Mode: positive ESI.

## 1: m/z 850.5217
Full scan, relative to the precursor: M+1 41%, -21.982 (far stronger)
667.455=999
791.448=514 (C41H69NaO11P+ (C3H9N lost))
850.522=243 (C44H78NNaO11P+ precursor)
86.097=130 (C5H12N+)
146.982=28
Annotation: Likely formula C44H78NO11P ([M+Na]+, ion C44H78NNaO11P+). Class: Glycerophospholipids. (p = 0.99). tR 178 s. CE 30.
Candidates for C44H78NO11P [M+Na]+, with the chance of each: CCCCCC=CCC1C(=CC2OC2CCCC(=O)OC(COC(=O)CCCCCCCCCCCCCCC)COP(=O)([O-])OCC[N+](C)(C)C)C(=O)CC1O (25%); CCCCCC=CCC=CCCCCCCCC(=O)OCC(COP(=O)([O-])OCC[N+](C)(C)C)OC(=O)CC=CCC1C(O)CC(O)C1C=CC(O)CCCCC (7%); CCCCCC=CCC=CCCCCCCCC(=O)OC(COC(=O)CC=CCC1C(O)CC(O)C1C=CC(O)CCCCC)COP(=O)([O-])OCC[N+](C)(C)C (6%); none of these (62%)

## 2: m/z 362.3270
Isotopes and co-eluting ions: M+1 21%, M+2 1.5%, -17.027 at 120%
327.290=999 (C20H39O3+ (H2O + NH3 lost))
253.253=357 (C17H33O+)
95.086=226 (C7H11+)
71.086=220 (C5H11+)
85.101=200 (C6H13+)
109.101=149 (C8H13+)
83.086=133 (C6H11+)
81.070=126 (C6H9+)
97.101=126 (C7H13+)
123.117=83 (C9H15+)
271.263=67 (C17H35O2+ (C3H9NO2 lost))
111.117=42 (C8H15+)
235.243=42 (C17H31+)
219.186=28
137.132=25
345.300=20
Annotation: Probably MG 17:0, C20H40O4, as [M+NH4]+. (p = 0.79). tR 180 s. CE 30.

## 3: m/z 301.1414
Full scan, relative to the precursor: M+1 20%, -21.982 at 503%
301.143=999 (C16H22NaO4+ precursor)
83.085=6 (C6H11+)
106.065=5
Annotation: [M+Na]+ of C16H22O4; a weak lead is Dibutyl phthalate, CCCCOC(=O)c1ccccc1C(=O)OCCCC or something close to it. This ion alone may not settle the call. (p = 0.57). tR 177 s. CE 30.

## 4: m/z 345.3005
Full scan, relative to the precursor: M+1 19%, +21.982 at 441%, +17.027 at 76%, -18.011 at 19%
327.290=999 (C20H39O3+ (H2O lost))
95.086=588 (C7H11+)
71.086=566 (C5H11+)
85.101=444 (C6H13+)
109.101=357 (C8H13+)
253.253=338 (C17H33O+ (C3H8O3 lost))
81.070=329 (C6H9+)
83.086=300 (C6H11+)
97.101=290 (C7H13+)
123.117=198 (C9H15+)
271.263=120 (C17H35O2+ (C3H6O2 lost))
111.117=96 (C8H15+)
137.133=87 (C10H17+)
99.117=38
75.044=32
151.149=29
235.243=28
165.164=24
Annotation: Probably MG 17:0, C20H40O4, as [M+H]+. (p = 0.76). tR 180 s. CE 30.

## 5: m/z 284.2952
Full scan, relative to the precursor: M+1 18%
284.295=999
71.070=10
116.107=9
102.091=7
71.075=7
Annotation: Likely formula C18H37NO ([M+H]+, ion C18H38NO+). tR 187 s. CE 30.

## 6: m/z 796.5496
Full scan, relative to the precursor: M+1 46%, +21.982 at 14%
184.074=999 (C5H15NO4P+)
86.097=93 (C5H12N+)
778.539=80 (C44H77NO8P+ (H2O lost))
125.000=46 (C2H6O4P+)
796.548=27 (C44H79NO9P+ precursor)
Annotation: Likely formula C44H78NO9P ([M+H]+, ion C44H79NO9P+). (p = 0.79). tR 193 s. CE 30.

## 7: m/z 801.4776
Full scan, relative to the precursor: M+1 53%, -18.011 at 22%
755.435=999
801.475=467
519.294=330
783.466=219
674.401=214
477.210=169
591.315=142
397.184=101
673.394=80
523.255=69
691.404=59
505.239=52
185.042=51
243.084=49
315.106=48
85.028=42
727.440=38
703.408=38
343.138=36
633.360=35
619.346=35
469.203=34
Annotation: Precursor loses H2O to 783.466, C2H6O to 755.435. Formula: undetermined. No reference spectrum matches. tR 181 s. CE 30.

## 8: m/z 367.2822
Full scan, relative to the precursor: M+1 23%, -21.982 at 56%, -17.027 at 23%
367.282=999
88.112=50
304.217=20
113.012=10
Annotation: Composition C20H40NaO4+; not identified further. This ion alone may not settle the call. tR 182 s. CE 30.

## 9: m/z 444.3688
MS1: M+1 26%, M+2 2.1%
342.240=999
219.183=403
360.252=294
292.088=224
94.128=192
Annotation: Candidate ion formulas, none certain: C25H50NO5+ (score 0.50, explains 53%). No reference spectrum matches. tR 192 s. CE 30.

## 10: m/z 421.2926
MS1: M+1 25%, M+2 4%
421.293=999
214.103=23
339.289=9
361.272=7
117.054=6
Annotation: Composition C23H42NaO5+; not identified further. A better scan would help confirm this. tR 190 s. CE 30.

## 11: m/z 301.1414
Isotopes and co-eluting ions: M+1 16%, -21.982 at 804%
301.143=999 (C16H22NaO4+ precursor)
83.086=26 (C6H11+)
106.065=8
219.184=7
Annotation: [M+Na]+ of C16H22O4; a weak lead is Dibutyl phthalate, CCCCOC(=O)c1ccccc1C(=O)OCCCC or something close to it. This ion alone may not settle the call. (p = 0.59). tR 187 s. CE 30.

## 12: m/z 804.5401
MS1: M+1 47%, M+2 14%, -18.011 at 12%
184.073=999 (C5H15NO4P+)
804.539=186 (C42H79NO11P+ precursor)
86.096=90 (C5H12N+)
125.000=41 (C2H6O4P+)
Annotation: [M+H]+ of C42H78NO11P; a weak lead is CCCCCCCCCCCCCC(=O)OCC(COP(=O)([O-])OCC[N+](C)(C)C)OC(=O)CCCC=CCC1C(O)CC(O)C1C=CC(O)CCCCC or something close to it. This ion alone may not settle the call. (p = 0.51). tR 191 s. CE 30.

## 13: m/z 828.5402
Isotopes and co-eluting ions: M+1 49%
184.074=999 (C5H15NO4P+)
828.539=218 (C44H79NO11P+ precursor)
86.097=81 (C5H12N+)
125.000=43 (C2H6O4P+)
Annotation: Probably PC 36:5;O3, C44H78NO11P, as [M+H]+. (p = 0.79). tR 179 s. CE 30.

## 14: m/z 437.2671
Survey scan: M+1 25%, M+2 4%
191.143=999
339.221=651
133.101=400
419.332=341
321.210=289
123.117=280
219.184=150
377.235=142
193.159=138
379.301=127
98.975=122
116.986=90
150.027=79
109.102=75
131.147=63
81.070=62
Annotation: Composition C23H42KO5+; not identified further. This ion alone may not settle the call. tR 189 s. CE 30.

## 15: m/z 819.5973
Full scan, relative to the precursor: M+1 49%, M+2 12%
421.293=999 (C23H42NaO5+)
184.074=66
636.470=30
Annotation: Ion formula probably C46H84NaO10+. tR 189 s. CE 30.

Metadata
Sample origin: Arabidopsis thaliana
Mass spectrometer: Thermo Q Exactive HF hybrid Orbitrap
This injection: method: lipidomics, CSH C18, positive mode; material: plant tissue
Data set: Arabidopsis Nit1 knockout metabolomics
Repository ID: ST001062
